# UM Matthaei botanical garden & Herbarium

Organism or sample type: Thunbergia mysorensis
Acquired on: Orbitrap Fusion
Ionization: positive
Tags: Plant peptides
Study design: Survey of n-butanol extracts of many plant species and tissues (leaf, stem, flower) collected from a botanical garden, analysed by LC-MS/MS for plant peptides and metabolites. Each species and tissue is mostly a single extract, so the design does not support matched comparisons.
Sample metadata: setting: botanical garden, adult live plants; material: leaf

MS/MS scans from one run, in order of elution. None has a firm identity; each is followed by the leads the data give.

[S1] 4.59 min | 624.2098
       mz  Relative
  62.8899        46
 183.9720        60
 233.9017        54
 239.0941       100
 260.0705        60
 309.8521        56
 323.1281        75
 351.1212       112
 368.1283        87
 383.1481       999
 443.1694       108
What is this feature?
Tentative formulas, best first: C31H35N3O9P+ 0.20.

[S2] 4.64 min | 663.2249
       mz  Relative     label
  59.9354        54
  82.9461        64
 201.0371       115 C6H10NaO6+
 212.0066        61
 215.0690       121
 232.0706       431 C11H13NaO4+•
 233.0788        65 C11H14NaO4+
 275.0882       112 C13H16NaO5+
 334.2867        80
 481.5188        70
 575.4645        91
 663.2241       999 C30H40NaO15+ (precursor)
What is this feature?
Tentative composition C30H40NaO15+.
Ranked candidates for C30H40O15 [M+Na]+: 0.17 COc1cc(C2OCC3C(c4cc(OC)c(OC)c(OC)c4OC4OC(CO)C(O)C(O)C4O)OCC23)c(O)c(OC)c1OC | 0.05 COc1c(O)cc(C2OCC3C(c4cc(OC5OC(CO)C(O)C(O)C5O)c(OC)c(OC)c4OC)OCC23)c(OC)c1OC | 0.78 not listed

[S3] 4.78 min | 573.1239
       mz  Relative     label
 121.0282        51 C7H5O2+
 338.2448        39
 405.0636        39
 423.0705       999 C22H15O9+
 435.0703       244 C23H15O9+
 449.0884        39
 453.0808       309 C23H17O10+
 463.1029        81 C25H19O9+
 477.0814       559 C25H17O10+ loss of C2H8O4
 483.0689        42
 489.0814       116 C26H17O10+ loss of CH8O4
 491.0936        41
 501.0820       219 C27H17O10+ loss of H8O4
 507.0915       110 C26H19O11+ loss of CH6O3
 519.0909       146 C27H19O11+ loss of 3 H2O
 537.1019       150 C27H21O12+ loss of 2 H2O
 555.1163        33
Which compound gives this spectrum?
Ion C27H25O14+, likely [M+H]+ of C27H24O14; structure open.

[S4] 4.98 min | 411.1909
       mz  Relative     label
 144.0808        33
 146.0599       231 C9H8NO+
 188.0704       999 C11H10NO2+
 224.1278       882 C12H18NO3+
 411.1912       293 C23H27N2O5+ (precursor)
Identity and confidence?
Ion C23H27N2O5+, likely [M+H]+ of C23H26N2O5; structure open.

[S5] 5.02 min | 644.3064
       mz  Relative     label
  51.8963        37
 121.0649       999  C8H9O+
 138.0912       651 C8H12NO+
 181.0532        53
 215.1067       274 C14H15O2+
 243.1013       638 C15H15O3+
 308.3100        48
 338.2360       132 C22H30N2O+•
Identity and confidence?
Tentative composition C35H42N5O7+. Another ion of the same compound would help confirm this.

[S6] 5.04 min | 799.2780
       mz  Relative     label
  94.9619        30
 201.0377        51 C6H10NaO6+
 203.0522       257 C6H12NaO6+
 205.0969        33
 210.1699        41
 297.6758        35
 338.2076        45
 338.2429        74
 368.8070        38
 440.1443        82 C22H25NaO8+•
 589.2031       137 C31H34NaO10+
 745.6117        57
 799.2770       999 C38H48NaO17+ (precursor)
Identity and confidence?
Ion C38H48NaO17+, likely [M+Na]+ of C38H48O17; structure open. Likely class: Lignan glycosides. A better scan would help confirm this.

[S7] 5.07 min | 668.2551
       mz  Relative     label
 115.9825        35
 147.0439       999 C9H7O2+
 165.0546       121 C9H9O3+
 291.0849       116
 309.0961       149 C15H17O7+
 309.1307        43
 511.3319        45
Identity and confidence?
Ion C31H42NO15+, likely [M+NH4]+ of C31H38O15; structure open.

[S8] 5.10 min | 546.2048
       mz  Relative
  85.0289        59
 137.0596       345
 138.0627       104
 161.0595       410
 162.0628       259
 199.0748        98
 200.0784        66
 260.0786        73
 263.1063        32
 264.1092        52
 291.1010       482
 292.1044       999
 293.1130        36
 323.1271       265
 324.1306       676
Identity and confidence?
Ion formula C28H33O11+; adduct and structure open. The selected precursor is its M+1 isotope peak.

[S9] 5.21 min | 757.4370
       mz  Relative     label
  69.0704       110   C5H9+
  85.0289       120 C4H5O2+
  97.0290        36
 115.0754       158 C6H11O2+
 127.0390        48 C6H7O3+
 145.0493        41 C6H9O4+
 145.1019        39
 167.1068        62 C10H15O2+
 168.1100        30
 177.8945        38
 251.8044        38
 253.1941       290
 271.2053       999 C19H27O+
 283.2423       117 C21H31+
 289.2153       423 C19H29O2+
 338.2080        60
 338.2441        66
 415.3194       110 C27H43O3+
 433.3312       190 C27H45O4+
 451.2688        91 C25H39O7+
 595.3829       208 C33H55O9+
 745.6650        40
Best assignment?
Ion C39H65O14+, likely [M+H]+ of C39H64O14; structure open. Likely class: Steroids and steroid derivatives.

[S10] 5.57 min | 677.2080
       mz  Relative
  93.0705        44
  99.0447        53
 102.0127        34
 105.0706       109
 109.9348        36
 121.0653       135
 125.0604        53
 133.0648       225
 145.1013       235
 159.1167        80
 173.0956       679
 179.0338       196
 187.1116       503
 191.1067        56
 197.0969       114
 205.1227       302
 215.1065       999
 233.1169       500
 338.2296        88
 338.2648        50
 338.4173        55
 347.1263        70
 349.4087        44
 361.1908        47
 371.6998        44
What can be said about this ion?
Fragments with one fitting formula: 159.1167 C12H15+, 145.1013 C11H13+, 121.0653 C8H9O+, 99.0447 C5H7O2+.

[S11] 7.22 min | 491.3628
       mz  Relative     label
  81.0703        43   C6H9+
  95.0859        34
 155.0102       141
 245.2261        32
 246.1849       999 C16H24NO+
 263.2360        56
 300.2318       312 C20H30NO+
 337.2732       373
 354.2792        32
 473.2664        65
 491.3645        33 C32H47N2O2+ (precursor)
Best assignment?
Tentative composition C32H47N2O2+.

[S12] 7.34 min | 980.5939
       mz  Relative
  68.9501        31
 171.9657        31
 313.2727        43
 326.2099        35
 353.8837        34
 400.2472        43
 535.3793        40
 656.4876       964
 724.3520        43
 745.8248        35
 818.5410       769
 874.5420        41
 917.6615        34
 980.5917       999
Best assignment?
Mass differences fit C6H10O5 to 818.5410, C12H20O10 to 656.4876.

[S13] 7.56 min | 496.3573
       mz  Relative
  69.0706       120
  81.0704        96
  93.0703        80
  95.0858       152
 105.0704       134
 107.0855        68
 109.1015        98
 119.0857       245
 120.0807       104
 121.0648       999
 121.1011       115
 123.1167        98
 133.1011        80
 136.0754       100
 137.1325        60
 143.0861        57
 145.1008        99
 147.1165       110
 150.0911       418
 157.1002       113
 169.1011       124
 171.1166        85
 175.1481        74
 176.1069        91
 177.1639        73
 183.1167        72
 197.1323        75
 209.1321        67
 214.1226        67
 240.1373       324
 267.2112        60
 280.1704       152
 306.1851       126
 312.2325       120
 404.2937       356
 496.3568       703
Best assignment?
Tentative formulas, best first: C35H46NO+ 0.68. Top candidate: [M+H]+ of C35H45NO. If C35H46NO+: fragment formulas: 404.2937 C28H38NO+, 312.2325 C21H30NO+, 306.1851 C21H24NO+, 280.1704 C19H22NO+, 267.2112 C20H27+, 214.1226 C14H16NO+, 209.1321 C16H17+, 197.1323 C15H17+, 183.1167 C14H15+, 177.1639 C13H21+, 176.1069 C11H14NO+, 175.1481 C13H19+, 171.1166 C13H15+, 169.1011 C13H13+, 150.0911 C9H12NO+, 147.1165 C11H15+, 145.1008 C11H13+, 143.0861 C11H11+, 137.1325 C10H17+, 136.0754 C8H10NO+, 133.1011 C10H13+, 123.1167 C9H15+, 121.1011 C9H13+, 121.0648 C8H9O+, 120.0807 C8H10N+, 119.0857 C9H11+, 109.1015 C8H13+, 107.0855 C8H11+, 105.0704 C8H9+, 95.0858 C7H11+, 93.0703 C7H9+, 81.0704 C6H9+, 69.0706 C5H9+.

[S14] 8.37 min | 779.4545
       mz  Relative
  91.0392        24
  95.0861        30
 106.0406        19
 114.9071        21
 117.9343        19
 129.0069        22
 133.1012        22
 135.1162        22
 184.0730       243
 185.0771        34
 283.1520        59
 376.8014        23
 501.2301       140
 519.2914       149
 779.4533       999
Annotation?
Fragments with one fitting formula: 133.1012 C10H13+, 95.0861 C7H11+, 91.0392 C3H7O3+.
